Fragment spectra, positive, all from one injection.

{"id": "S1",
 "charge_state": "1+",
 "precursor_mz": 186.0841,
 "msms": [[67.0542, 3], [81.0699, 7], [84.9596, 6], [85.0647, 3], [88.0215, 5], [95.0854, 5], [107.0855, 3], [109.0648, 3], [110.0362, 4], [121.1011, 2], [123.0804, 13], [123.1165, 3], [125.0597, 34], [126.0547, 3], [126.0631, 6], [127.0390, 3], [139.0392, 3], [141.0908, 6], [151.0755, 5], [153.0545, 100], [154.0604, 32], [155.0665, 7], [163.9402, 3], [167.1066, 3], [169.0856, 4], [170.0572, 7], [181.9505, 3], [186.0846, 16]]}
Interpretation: Likely formula C9H12O4 ([M+H]+, ion C9H13O4+). The selected precursor is its M+1 isotope peak. Confidence 0.92. tR 2.0 min.

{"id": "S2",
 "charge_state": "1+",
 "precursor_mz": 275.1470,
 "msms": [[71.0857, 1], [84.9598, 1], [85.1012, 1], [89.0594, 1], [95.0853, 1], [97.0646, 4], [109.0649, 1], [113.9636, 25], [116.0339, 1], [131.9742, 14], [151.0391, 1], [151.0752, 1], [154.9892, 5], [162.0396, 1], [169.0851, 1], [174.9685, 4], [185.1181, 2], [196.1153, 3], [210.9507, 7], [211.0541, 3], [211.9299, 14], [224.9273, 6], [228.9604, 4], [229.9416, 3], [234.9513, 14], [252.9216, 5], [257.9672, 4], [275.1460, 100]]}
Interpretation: Ion formula probably C11H24NaO6+. Another ion of the same compound would help confirm this. tR 1.8 min.

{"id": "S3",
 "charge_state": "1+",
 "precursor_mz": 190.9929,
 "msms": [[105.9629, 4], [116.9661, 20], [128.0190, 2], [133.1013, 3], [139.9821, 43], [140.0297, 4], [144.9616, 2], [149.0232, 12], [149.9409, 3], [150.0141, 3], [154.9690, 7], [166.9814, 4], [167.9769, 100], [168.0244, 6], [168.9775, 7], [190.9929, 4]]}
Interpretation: Likely inorganic or metal-containing ion. Confidence 0.80. tR 2.0 min.

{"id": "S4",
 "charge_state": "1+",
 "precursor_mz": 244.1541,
 "msms": [[71.0493, 20, "C4H7O+"], [81.0699, 64, "C6H9+"], [83.0490, 18, "C5H7O+"], [83.0854, 35, "C6H11+"], [85.0649, 44, "C5H9O+"], [86.0963, 56], [95.0491, 37, "C6H7O+"], [95.0855, 69, "C7H11+"], [97.0649, 20, "C6H9O+"], [97.1011, 18, "C7H13+"], [99.0440, 20, "C5H7O2+"], [107.0854, 52, "C8H11+"], [109.0647, 42, "C7H9O+"], [109.1010, 34, "C8H13+"], [111.0436, 18, "C6H7O2+"], [113.0596, 51, "C6H9O2+"], [119.0855, 20, "C9H11+"], [123.0804, 42, "C8H11O+"], [125.0961, 58, "C8H13O+"], [139.0750, 18, "C8H11O2+"], [143.1066, 18, "C8H15O2+"], [149.0958, 39, "C10H13O+"], [153.0903, 18, "C9H13O2+"], [202.9325, 35], [203.0509, 21], [207.1376, 63], [225.9952, 100], [226.1788, 77]]}
Interpretation: The ion is C12H22NO4+. This scan alone may not settle the call. Confidence 0.96. tR 2.0 min.

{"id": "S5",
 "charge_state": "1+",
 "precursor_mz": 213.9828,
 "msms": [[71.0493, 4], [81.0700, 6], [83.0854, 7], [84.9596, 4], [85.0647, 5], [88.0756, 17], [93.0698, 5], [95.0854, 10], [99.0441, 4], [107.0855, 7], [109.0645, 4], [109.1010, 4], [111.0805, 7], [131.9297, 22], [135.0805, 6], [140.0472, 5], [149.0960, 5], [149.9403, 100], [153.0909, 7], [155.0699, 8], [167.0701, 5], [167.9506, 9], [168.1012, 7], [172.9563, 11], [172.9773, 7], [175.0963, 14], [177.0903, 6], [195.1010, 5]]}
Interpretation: No annotation. tR 1.9 min.

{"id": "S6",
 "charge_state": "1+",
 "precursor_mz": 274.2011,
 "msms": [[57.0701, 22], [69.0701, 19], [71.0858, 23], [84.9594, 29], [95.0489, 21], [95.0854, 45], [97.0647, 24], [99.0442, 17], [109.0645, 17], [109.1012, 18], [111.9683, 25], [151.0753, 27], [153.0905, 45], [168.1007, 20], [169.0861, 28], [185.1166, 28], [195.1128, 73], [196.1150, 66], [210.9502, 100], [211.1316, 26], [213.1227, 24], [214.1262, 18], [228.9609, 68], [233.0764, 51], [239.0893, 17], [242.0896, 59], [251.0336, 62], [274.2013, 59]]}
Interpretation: The ion is C14H28NO4+. This scan alone may not settle the call. Much of the strong signal is not assigned to this ion. tR 1.9 min.

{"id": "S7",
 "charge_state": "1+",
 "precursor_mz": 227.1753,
 "msms": [[55.0545, 8, "C4H7+"], [71.0492, 11, "C4H7O+"], [81.0699, 11, "C6H9+"], [83.0855, 12, "C6H11+"], [90.9765, 24], [93.0699, 10, "C7H9+"], [95.0855, 11, "C7H11+"], [99.0440, 10, "C5H7O2+"], [100.1120, 100, "C6H14N+"], [107.0853, 11, "C8H11+"], [109.1011, 31, "C8H13+"], [121.1012, 10, "C9H13+"], [123.0804, 15, "C8H11O+"], [125.0961, 9, "C8H13O+"], [127.1117, 13, "C8H15O+"], [128.9507, 13], [146.9612, 14], [151.1118, 10, "C10H15O+"], [163.0018, 10], [163.9402, 38], [163.9640, 11], [167.0702, 25], [167.1065, 8, "C10H15O2+"], [181.9506, 31], [186.9569, 14], [209.0806, 9], [209.1677, 27], [227.1757, 88, "precursor"]]}
Interpretation: Ion formula probably C12H23N2O2+. Confidence 0.63. tR 2.0 min.

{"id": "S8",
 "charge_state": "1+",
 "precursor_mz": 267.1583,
 "msms": [[73.0285, 31, "C3H5O2+"], [81.0699, 16, "C6H9+"], [89.0597, 37], [93.0698, 15, "C7H9+"], [95.0854, 17, "C7H11+"], [99.0441, 35, "C5H7O2+"], [101.0597, 13, "C5H9O2+"], [109.0648, 14, "C7H9O+"], [109.1010, 16, "C8H13+"], [123.0803, 14, "C8H11O+"], [125.0599, 13, "C7H9O2+"], [133.0857, 21], [139.0753, 14, "C8H11O2+"], [167.1065, 14, "C10H15O2+"], [173.0963, 12, "C12H13O+"], [191.1066, 15, "C12H15O2+"], [203.0585, 31], [209.1167, 42, "C12H17O3+"], [216.8905, 45], [221.0694, 18], [231.1376, 20, "C15H19O2+"], [234.9012, 39], [243.8889, 21], [244.8855, 95], [249.1108, 17], [249.1466, 33], [249.1853, 14], [267.1570, 100, "precursor"]]}
Interpretation: Ion formula probably C15H23O4+. This scan alone may not settle the call. Confidence 0.64. tR 1.8 min.

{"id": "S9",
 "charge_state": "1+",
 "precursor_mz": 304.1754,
 "msms": [[69.0337, 3], [90.9766, 3], [113.0596, 100, "C6H9O2+ from *CCOC(=O)C(=C)C"], [114.0630, 4], [137.0596, 45, "C8H9O2+"], [138.0630, 7], [185.1172, 5, "C10H17O3+"], [253.8804, 4]]}
Interpretation: Likely C=C(C)C(=O)OCCOCCOCCOC(=O)C(=C)C (C14H22O6, [M+NH4]+). Confidence 0.76. tR 1.9 min.
Ranked candidates for C14H22O6 [M+NH4]+: C=C(C)C(=O)OCCOCCOCCOC(=O)C(=C)C, p=0.76 | other, p=0.24

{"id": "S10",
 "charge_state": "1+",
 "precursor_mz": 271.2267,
 "msms": [[57.0702, 50, "C4H9+"], [67.0545, 19, "C5H7+"], [69.0699, 69, "C5H9+"], [71.0491, 31, "C4H7O+"], [81.0700, 50, "C6H9+"], [83.0856, 49, "C6H11+"], [85.0649, 33, "C5H9O+"], [93.0700, 19, "C7H9+"], [95.0490, 18, "C6H7O+"], [95.0853, 68, "C7H11+"], [97.1012, 43, "C7H13+"], [99.0440, 19, "C5H7O2+"], [99.0804, 28, "C6H11O+"], [109.1013, 54, "C8H13+"], [121.1012, 33, "C9H13+"], [123.1168, 38, "C9H15+"], [133.1011, 33, "C10H13+"], [192.9111, 18], [203.0590, 53], [217.1952, 32, "C16H25+"], [221.0693, 38], [227.1755, 76], [231.0062, 100], [235.0968, 33], [235.2059, 20, "C16H27O+"], [248.9001, 29], [249.0543, 68], [271.2283, 38, "precursor"]]}
Interpretation: Likely formula C16H30O3 ([M+H]+, ion C16H31O3+). Confidence 0.81. tR 1.9 min.

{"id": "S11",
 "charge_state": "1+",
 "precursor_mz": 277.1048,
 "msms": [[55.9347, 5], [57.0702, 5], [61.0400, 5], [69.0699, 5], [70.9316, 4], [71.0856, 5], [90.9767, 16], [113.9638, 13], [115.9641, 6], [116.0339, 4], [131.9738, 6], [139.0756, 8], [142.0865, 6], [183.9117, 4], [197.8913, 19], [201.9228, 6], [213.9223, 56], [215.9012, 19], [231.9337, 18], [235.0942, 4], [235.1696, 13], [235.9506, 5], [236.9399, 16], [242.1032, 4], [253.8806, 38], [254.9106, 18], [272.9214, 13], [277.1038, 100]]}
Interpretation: Ion formula probably C13H18NaO5+. This scan alone may not settle the call. Much of the strong signal is not assigned to this ion. tR 1.9 min.

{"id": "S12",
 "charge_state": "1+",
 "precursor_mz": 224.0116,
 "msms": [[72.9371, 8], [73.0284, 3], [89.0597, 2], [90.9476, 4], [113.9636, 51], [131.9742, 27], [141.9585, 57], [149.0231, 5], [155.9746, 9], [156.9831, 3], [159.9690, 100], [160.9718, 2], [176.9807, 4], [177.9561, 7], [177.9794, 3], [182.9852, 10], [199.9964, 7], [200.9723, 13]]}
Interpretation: Likely inorganic or metal-containing ion. Confidence 0.80. tR 1.9 min.

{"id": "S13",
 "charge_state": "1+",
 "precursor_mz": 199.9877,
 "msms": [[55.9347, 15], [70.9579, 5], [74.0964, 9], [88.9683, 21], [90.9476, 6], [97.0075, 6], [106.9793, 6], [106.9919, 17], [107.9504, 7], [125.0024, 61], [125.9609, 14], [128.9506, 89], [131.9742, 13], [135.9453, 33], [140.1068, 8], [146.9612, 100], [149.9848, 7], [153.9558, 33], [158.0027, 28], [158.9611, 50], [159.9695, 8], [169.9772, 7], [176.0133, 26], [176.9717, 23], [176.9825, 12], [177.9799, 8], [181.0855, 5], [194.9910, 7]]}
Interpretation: Probably not a sample metabolite as such: iron adduct ion, FeC5H8N2O3+. Confidence 0.95. tR 1.9 min.

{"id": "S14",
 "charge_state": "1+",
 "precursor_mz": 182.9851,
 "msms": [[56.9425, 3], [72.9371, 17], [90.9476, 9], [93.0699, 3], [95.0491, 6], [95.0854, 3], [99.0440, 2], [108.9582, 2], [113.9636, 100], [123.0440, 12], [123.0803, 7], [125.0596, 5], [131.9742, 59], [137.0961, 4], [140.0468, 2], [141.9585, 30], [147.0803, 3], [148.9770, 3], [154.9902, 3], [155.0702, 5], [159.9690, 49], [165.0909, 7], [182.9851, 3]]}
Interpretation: Likely inorganic or metal-containing ion. Confidence 0.80. tR 1.8 min.

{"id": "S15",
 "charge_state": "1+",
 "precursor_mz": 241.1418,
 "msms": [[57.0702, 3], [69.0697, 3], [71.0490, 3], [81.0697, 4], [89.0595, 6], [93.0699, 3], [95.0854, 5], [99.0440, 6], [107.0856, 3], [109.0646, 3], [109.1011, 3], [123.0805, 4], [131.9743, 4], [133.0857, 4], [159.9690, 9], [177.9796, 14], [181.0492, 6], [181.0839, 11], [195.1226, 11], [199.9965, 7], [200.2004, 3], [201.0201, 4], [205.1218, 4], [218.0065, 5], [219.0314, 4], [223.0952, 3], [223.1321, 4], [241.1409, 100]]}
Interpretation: Mass differences fit H2O to 223.1321, 2 H2O to 205.1218. Fragments with one fitting formula: 133.0857 C6H13O3+, 123.0805 C8H11O+, 109.1011 C8H13+, 109.0646 C7H9O+, 107.0856 C8H11+, 99.0440 C5H7O2+, 95.0854 C7H11+, 93.0699 C7H9+, 89.0595 C4H9O2+, 81.0697 C6H9+, 71.0490 C4H7O+, 69.0697 C5H9+, 57.0702 C4H9+. tR 1.9 min.

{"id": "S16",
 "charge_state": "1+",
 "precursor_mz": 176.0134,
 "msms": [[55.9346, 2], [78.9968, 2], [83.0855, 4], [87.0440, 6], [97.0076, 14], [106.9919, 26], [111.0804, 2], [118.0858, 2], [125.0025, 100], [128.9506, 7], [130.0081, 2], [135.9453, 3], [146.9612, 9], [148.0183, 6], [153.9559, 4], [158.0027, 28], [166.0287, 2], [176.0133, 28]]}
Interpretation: Mass differences fit H2O to 158.0027. tR 1.8 min.

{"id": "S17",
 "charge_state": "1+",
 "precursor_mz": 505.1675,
 "msms": [[137.0595, 14, "C8H9O2+"], [145.0920, 2], [203.0524, 100, "C6H12NaO6+"], [294.0881, 2], [325.1041, 16, "C17H18NaO5+"], [428.6718, 2], [505.1670, 39, "precursor"]]}
Interpretation: [M+Na]+ of C23H30O11; a weak lead is Hovetrichoside A, COc1cc(C(CO)C(OC2OC(CO)C(O)C(O)C2O)c2ccc(O)c(OC)c2)ccc1O or something close to it. Confidence 0.61. tR 1.9 min.
Ranked candidates for C23H30O11 [M+Na]+: Hovetrichoside A, COc1cc(C(CO)C(OC2OC(CO)C(O)C(O)C2O)c2ccc(O)c(OC)c2)ccc1O, p=0.61 | other, p=0.39

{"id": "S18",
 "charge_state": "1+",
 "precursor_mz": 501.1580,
 "msms": [[137.0597, 10, "C8H9O2+"], [138.0630, 1], [140.0682, 1], [301.0887, 1, "C11H18NaO8+"], [317.0835, 4, "C11H18NaO9+"], [369.1152, 2, "C15H22NaO9+"], [471.1105, 1, "C18H24NaO13+"], [501.1575, 100, "precursor"]]}
Interpretation: [M+Na]+ of C20H30O13; a weak lead is Kelampayoside A, COc1cc(OC2OC(COC3OCC(O)(CO)C3O)C(O)C(O)C2O)cc(OC)c1OC or something close to it. Confidence 0.61. tR 1.9 min.
Ranked candidates for C20H30O13 [M+Na]+: Kelampayoside A, COc1cc(OC2OC(COC3OCC(O)(CO)C3O)C(O)C(O)C2O)cc(OC)c1OC, p=0.10 | COc1cc(OC2OC(COC3OCC(O)C(O)C3O)C(O)C(O)C2O)cc(OC)c1OC, p=0.05 | other, p=0.85

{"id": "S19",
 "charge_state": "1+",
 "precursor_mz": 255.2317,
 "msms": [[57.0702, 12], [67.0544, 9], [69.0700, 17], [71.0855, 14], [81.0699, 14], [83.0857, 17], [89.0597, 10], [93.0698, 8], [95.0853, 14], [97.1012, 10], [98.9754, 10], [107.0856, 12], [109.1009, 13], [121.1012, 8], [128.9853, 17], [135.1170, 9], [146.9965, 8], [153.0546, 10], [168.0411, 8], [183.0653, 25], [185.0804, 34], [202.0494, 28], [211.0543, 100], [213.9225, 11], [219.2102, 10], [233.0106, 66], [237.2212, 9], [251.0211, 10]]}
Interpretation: The ion is C16H31O2+. Much of the strong signal is not assigned to this ion. tR 1.9 min.

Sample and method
Instrument: Q Exactive
Preparation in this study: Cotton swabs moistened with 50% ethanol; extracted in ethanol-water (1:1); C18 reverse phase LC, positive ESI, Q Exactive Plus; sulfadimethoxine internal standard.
Sample metadata: method: C18 positive ESI Q Exactive Plus; run type: pooled QC
Dataset: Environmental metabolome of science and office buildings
